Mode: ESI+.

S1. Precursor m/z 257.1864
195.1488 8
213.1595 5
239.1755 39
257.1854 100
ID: C13H25N2O3+; most likely C13H24N2O3 as [M+H]+. No structure assigned. Confidence 0.90. Observed at 3.0 min.
Ranked candidates for C13H24N2O3 [M+H]+: 6-(5-butyl-2-oxoimidazolidin-4-yl)hexanoic acid, CCCCC1NC(=O)NC1CCCCCC(=O)O, p=0.09 | CC(O)C12CN3CC(C)(CN(C1)C3(C)CO)C2O (in silico), p=0.06 | other, p=0.85
Peak assignments: 257.1854 C13H25N2O3+ precursor | 239.1755 C13H23N2O2+ loss of H2O | 213.1595 C11H21N2O2+ loss of C2H4O | 195.1488 C11H19N2O+ loss of C2H6O2

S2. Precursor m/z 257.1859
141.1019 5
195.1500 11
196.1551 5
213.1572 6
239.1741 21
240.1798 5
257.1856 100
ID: C13H25N2O3+; most likely C13H24N2O3 as [M+H]+. No structure assigned. A better scan would help confirm this. Confidence 0.83. Observed at 3.0 min.
Ranked candidates for C13H24N2O3 [M+H]+: 6-(5-butyl-2-oxoimidazolidin-4-yl)hexanoic acid, CCCCC1NC(=O)NC1CCCCCC(=O)O, p=0.07 | CC(O)C12CN3CC(C)(CN(C1)C3(C)CO)C2O (in silico), p=0.05 | other, p=0.88
Peak assignments: 257.1856 C13H25N2O3+ precursor | 239.1741 C13H23N2O2+ loss of H2O | 213.1572 C11H21N2O2+ loss of C2H4O | 195.1500 C11H19N2O+ loss of C2H6O2 | 141.1019 C7H13N2O+ loss of C6H12O2

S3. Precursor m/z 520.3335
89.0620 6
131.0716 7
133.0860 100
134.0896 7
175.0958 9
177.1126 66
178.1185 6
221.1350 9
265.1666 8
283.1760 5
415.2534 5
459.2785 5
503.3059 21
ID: Likely undecaethylene glycol, OCCOCCOCCOCCOCCOCCOCCOCCOCCOCCOCCO (C22H46O12, [M+NH4]+). Likely class: Organooxygen compounds. A better scan would help confirm this. Confidence 0.81. Observed at 3.8 min.
Ranked candidates for C22H46O12 [M+NH4]+: undecaethylene glycol, OCCOCCOCCOCCOCCOCCOCCOCCOCCOCCOCCO, p=0.81 | other, p=0.19
Peak assignments: 503.3059 C22H47O12+ loss of NH3 | 459.2785 C20H43O11+ loss of C2H7NO | 415.2534 C18H39O10+ loss of C4H11NO2 | 283.1760 C12H27O7+ | 177.1126 C8H17O4+ | 175.0958 C8H15O4+ | 133.0860 C6H13O3+ | 131.0716 C6H11O3+

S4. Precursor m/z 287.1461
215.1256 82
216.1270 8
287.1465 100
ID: C12H24NaO6+; most likely C12H24O6 as [M+Na]+. No structure assigned. Likely class: Carboxylic acids and derivatives. A better scan would help confirm this. Confidence 0.92. Observed at 3.8 min.
Ranked candidates for C12H24O6 [M+Na]+: 3-[2-[2-(2-propoxyethoxy)ethoxy]ethoxy]propanoic acid, CCCOCCOCCOCCOCCC(=O)O, p=0.24 | CC(O)COC(C)COC(C)COC(C)C(=O)O (in silico), p=0.05 | other, p=0.71

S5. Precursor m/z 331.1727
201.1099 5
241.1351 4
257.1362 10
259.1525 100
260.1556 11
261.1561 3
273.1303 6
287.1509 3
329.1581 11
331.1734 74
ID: C14H28NaO7+; most likely C14H28O7 as [M+Na]+. No structure assigned. A better scan would help confirm this. Confidence 0.82. Observed at 4.0 min.
Ranked candidates for C14H28O7 [M+Na]+: CCCOCCOCCOCCOCCOCCC(=O)O, p=0.13 | 2-[2-[2-[2-(2-butoxyethoxy)ethoxy]ethoxy]ethoxy]acetic acid, CCCCOCCOCCOCCOCCOCC(=O)O, p=0.09 | CC(CO)OCC(C)OCC(C)OCC(C)OCC(=O)O, p=0.03 | other, p=0.75

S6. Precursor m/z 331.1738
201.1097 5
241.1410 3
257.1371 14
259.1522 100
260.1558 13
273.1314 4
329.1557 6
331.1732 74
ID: C14H28NaO7+; most likely C14H28O7 as [M+Na]+. No structure assigned. A better scan would help confirm this. Confidence 0.79. Observed at 4.0 min.
Ranked candidates for C14H28O7 [M+Na]+: CCCOCCOCCOCCOCCOCCC(=O)O, p=0.12 | 2-[2-[2-[2-(2-butoxyethoxy)ethoxy]ethoxy]ethoxy]acetic acid, CCCCOCCOCCOCCOCCOCC(=O)O, p=0.08 | CC(CO)OCC(C)OCC(C)OCC(C)OCC(=O)O, p=0.03 | other, p=0.77

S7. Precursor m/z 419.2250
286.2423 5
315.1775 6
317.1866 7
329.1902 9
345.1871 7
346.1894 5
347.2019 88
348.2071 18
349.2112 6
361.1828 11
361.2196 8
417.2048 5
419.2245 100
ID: C18H36NaO9+; most likely C18H36O9 as [M+Na]+. No structure assigned. Likely class: Carboxylic acids and derivatives. Confidence 0.86. Observed at 4.3 min.
Ranked candidates for C18H36O9 [M+Na]+: CCCOCCOCCOCCOCCOCCOCCOCCC(=O)O, p=0.06 | O=C(O)CCOCCCOCCCOCCCOCCCOCC(O)CO (in silico), p=0.04 | CC(C)OCCOCCOCCOCCOCCOCCOCCC(=O)O, p=0.04 | COCCOCCOCCOCCOCCCOCCCOCCC(=O)O (in silico), p=0.03 | other, p=0.83
Peak assignments: 419.2245 C18H36NaO9+ precursor | 347.2019 C15H32NaO7+ loss of C3H4O2 | 329.1902 C15H30NaO6+ loss of C3H6O3

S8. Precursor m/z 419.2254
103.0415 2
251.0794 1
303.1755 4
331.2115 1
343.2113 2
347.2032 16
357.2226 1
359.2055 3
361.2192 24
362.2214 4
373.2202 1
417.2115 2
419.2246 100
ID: Tentatively CCCCOCCOCCOCCOCCOCCOCCOCC(=O)O (C18H36O9, [M+Na]+). Likely class: Carboxylic acids and derivatives. Confidence 0.68. Observed at 4.4 min.
Ranked candidates for C18H36O9 [M+Na]+: CCCCOCCOCCOCCOCCOCCOCCOCC(=O)O, p=0.68 | other, p=0.32
Peak assignments: 419.2246 C18H36NaO9+ precursor | 373.2202 C17H34NaO7+ loss of CH2O2 | 357.2226 C17H34NaO6+ loss of CH2O3 | 303.1755 C13H28NaO6+ loss of C5H8O3

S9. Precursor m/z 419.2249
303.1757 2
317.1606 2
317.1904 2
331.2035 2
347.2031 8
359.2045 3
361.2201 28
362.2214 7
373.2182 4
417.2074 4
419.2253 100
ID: Tentatively CCCCOCCOCCOCCOCCOCCOCCOCC(=O)O (C18H36O9, [M+Na]+). Likely class: Carboxylic acids and derivatives. Confidence 0.68. Observed at 4.4 min.
Ranked candidates for C18H36O9 [M+Na]+: CCCCOCCOCCOCCOCCOCCOCCOCC(=O)O, p=0.68 | other, p=0.32
Peak assignments: 419.2253 C18H36NaO9+ precursor | 373.2182 C17H34NaO7+ loss of CH2O2 | 359.2045 C16H32NaO7+ loss of C2H4O2 | 317.1904 C14H30NaO6+ loss of C4H6O3 | 303.1757 C13H28NaO6+ loss of C5H8O3

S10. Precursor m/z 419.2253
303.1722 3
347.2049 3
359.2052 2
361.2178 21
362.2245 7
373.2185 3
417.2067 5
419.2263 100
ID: Tentatively CCCCOCCOCCOCCOCCOCCOCCOCC(=O)O (C18H36O9, [M+Na]+). Likely class: Carboxylic acids and derivatives. Confidence 0.69. Observed at 4.4 min.
Ranked candidates for C18H36O9 [M+Na]+: CCCCOCCOCCOCCOCCOCCOCCOCC(=O)O, p=0.69 | other, p=0.31
Peak assignments: 419.2263 C18H36NaO9+ precursor | 373.2185 C17H34NaO7+ loss of CH2O2

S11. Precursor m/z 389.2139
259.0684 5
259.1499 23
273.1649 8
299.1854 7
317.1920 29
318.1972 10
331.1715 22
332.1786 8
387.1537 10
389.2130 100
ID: C17H34NaO8+; most likely C17H34O8 as [M+Na]+. No structure assigned. A better scan would help confirm this. Confidence 0.80. Observed at 4.5 min.
Ranked candidates for C17H34O8 [M+Na]+: CCCCOCCOCCOCCOCCOCCOCCC(=O)O, p=0.19 | CC(O)COC(C)COC(C)COC(C)COC(C)COCC(=O)O (in silico), p=0.05 | other, p=0.76
Peak assignments: 389.2130 C17H34NaO8+ precursor | 273.1649 C12H26NaO5+ loss of C5H8O3 | 259.1499 C11H24NaO5+ loss of C6H10O3

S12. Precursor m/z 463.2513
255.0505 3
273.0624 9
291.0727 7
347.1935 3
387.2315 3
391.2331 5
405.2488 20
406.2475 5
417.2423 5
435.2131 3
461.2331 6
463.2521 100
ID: The ion is C20H40NaO10+. A better scan would help confirm this. Observed at 4.5 min.

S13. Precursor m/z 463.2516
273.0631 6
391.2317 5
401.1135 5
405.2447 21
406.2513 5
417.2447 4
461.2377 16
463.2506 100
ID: C20H40NaO10+; most likely C20H40O10 as [M+Na]+. No structure assigned. Likely class: Carboxylic acids and derivatives. A better scan would help confirm this. Confidence 0.92. Observed at 4.5 min.
Ranked candidates for C20H40O10 [M+Na]+: CCCCOCCOCCOCCOCCOCCOCCOCCOCC(=O)O, p=0.22 | CCCOCCOCCOCCOCCOCCOCCOCCOCCC(=O)O, p=0.04 | other, p=0.74
Peak assignments: 463.2506 C20H40NaO10+ precursor | 417.2447 C19H38NaO8+ loss of CH2O2

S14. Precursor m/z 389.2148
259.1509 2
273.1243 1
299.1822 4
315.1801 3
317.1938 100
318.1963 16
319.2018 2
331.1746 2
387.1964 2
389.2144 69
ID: Ion formula probably C17H34NaO8+. Confidence 0.80. Observed at 4.5 min.
Ranked candidates for C17H34O8 [M+Na]+: CCCCOCCOCCOCCOCCOCCOCCC(=O)O, p=0.37 | other, p=0.63

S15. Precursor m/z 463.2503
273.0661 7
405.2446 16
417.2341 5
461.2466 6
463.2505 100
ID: The ion is C20H40NaO10+. A better scan would help confirm this. Observed at 4.5 min.

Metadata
Study organism: Homo sapiens
Mass spectrometer: maXis
Run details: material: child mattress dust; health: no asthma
Data set: Mattress Dust
